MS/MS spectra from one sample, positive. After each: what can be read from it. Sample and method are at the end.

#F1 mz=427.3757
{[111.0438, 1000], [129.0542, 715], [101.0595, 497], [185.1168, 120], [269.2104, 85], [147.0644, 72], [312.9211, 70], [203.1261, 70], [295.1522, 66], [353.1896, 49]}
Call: C26H51O4+; most likely C26H50O4 as [M+H]+. No structure assigned. (p = 0.97). tR 5301 s.
Structure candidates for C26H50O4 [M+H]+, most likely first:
- bis(8-methylnonyl) hexanedioate, CC(C)CCCCCCCOC(=O)CCCCC(=O)OCCCCCCCC(C)C, p=0.21
- didecyl hexanedioate, CCCCCCCCCCOC(=O)CCCCC(=O)OCCCCCCCCCC, p=0.08
- bis(5-methyl-2-propan-2-ylhexyl) hexanedioate, CC(C)CCC(COC(=O)CCCCC(=O)OCC(CCC(C)C)C(C)C)C(C)C, p=0.03
- something else, p=0.68
Assigned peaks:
- 101.0595 C5H9O2+
- 111.0438 C6H7O2+
- 129.0542 C6H9O3+
- 147.0644 C6H11O4+
- 185.1168 C10H17O3+
- 269.2104 C16H29O3+

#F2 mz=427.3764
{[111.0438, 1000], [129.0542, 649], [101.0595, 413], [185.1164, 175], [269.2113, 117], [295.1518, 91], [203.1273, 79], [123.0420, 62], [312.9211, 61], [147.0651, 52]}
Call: C26H51O4+; most likely C26H50O4 as [M+H]+. No structure assigned. Likely class: Fatty Acyls. (p = 0.96). tR 5363 s.
Structure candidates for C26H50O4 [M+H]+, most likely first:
- bis(8-methylnonyl) hexanedioate, CC(C)CCCCCCCOC(=O)CCCCC(=O)OCCCCCCCC(C)C, p=0.21
- didecyl hexanedioate, CCCCCCCCCCOC(=O)CCCCC(=O)OCCCCCCCCCC, p=0.08
- bis(5-methyl-2-propan-2-ylhexyl) hexanedioate, CC(C)CCC(COC(=O)CCCCC(=O)OCC(CCC(C)C)C(C)C)C(C)C, p=0.03
- something else, p=0.68
Assigned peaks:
- 101.0595 C5H9O2+
- 111.0438 C6H7O2+
- 129.0542 C6H9O3+
- 147.0651 C6H11O4+
- 185.1164 C10H17O3+
- 203.1273 C10H19O4+
- 269.2113 C16H29O3+

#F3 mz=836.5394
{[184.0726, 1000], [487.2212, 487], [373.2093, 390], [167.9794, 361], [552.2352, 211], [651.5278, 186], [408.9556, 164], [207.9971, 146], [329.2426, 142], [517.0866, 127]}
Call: Probably PS 40:6, C46H78NO10P, as [M+H]+. tR 5316 s.

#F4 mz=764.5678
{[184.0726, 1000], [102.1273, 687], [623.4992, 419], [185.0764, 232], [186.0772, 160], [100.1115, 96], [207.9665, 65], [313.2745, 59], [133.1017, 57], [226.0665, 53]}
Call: Low-mass fragments fit 102.1273 C6H16N+, 100.1115 C6H14N+. No confident formula. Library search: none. tR 5348 s.

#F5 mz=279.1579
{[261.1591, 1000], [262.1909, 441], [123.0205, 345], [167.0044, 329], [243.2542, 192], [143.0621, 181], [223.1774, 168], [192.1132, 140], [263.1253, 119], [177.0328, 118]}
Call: Composition C16H23O4+; not identified further. A better scan would help confirm this. Some main peaks are unassigned, so the spectrum may be mixed. tR 5324 s.

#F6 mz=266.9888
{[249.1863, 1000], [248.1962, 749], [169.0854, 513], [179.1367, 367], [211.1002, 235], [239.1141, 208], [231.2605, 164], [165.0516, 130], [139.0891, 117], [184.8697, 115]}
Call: Reads as inorganic or metal-containing ion. A better scan would help confirm this. (p = 0.78). tR 5395 s.

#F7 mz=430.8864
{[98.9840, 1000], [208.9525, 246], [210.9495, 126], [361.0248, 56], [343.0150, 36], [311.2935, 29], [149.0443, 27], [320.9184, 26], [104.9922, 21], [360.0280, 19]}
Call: Reads as inorganic or metal-containing ion. (p = 0.80). tR 5297 s.

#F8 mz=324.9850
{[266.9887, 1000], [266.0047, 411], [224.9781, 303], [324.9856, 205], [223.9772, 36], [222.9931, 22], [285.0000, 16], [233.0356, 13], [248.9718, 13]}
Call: Reads as metal adduct ion. (p = 0.58). tR 5405 s.

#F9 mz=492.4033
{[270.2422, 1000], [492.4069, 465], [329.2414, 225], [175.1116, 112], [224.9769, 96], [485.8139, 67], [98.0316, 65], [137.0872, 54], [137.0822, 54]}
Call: Tentative formulas, best first: C30H54NO4+ 0.35. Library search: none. tR 5374 s.

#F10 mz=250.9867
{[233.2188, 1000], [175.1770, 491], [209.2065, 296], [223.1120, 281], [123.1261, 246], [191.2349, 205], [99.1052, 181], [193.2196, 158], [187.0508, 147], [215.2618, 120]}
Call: Reads as inorganic or metal-containing ion. A better scan would help confirm this. (p = 0.78). tR 5325 s.

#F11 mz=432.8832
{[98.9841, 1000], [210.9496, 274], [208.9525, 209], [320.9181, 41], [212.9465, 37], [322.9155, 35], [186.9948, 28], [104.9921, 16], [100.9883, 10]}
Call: Reads as inorganic or metal-containing ion. (p = 0.80). tR 5306 s.

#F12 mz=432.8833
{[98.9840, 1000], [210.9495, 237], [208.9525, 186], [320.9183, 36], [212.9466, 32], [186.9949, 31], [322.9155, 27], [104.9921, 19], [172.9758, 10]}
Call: Reads as inorganic or metal-containing ion. (p = 0.80). tR 5371 s.

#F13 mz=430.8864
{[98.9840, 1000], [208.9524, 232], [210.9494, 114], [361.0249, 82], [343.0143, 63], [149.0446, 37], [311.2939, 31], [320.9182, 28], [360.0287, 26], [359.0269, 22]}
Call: Reads as inorganic or metal-containing ion. (p = 0.80). tR 5361 s.

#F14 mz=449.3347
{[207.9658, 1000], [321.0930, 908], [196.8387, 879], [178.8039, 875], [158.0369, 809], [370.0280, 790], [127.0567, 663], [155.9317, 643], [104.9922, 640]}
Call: Best ion formula, uncertain: C26H45N2O4+. A better scan would help confirm this. tR 5359 s.

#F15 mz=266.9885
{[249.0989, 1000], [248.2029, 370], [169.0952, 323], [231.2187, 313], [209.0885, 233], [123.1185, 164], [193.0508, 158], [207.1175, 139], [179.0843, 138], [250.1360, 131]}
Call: Reads as inorganic or metal-containing ion. A better scan would help confirm this. (p = 0.78). tR 5332 s.

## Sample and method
Species: Mus musculus
Acquired on: LTQ Orbitrap Velos
Extract: MPLEx chloroform/methanol, lipid phase
Treatment: mock (PBS)
Time: 6 days
Method: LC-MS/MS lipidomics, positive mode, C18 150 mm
Strain: C57BL/6J
Material: brain cortex
Data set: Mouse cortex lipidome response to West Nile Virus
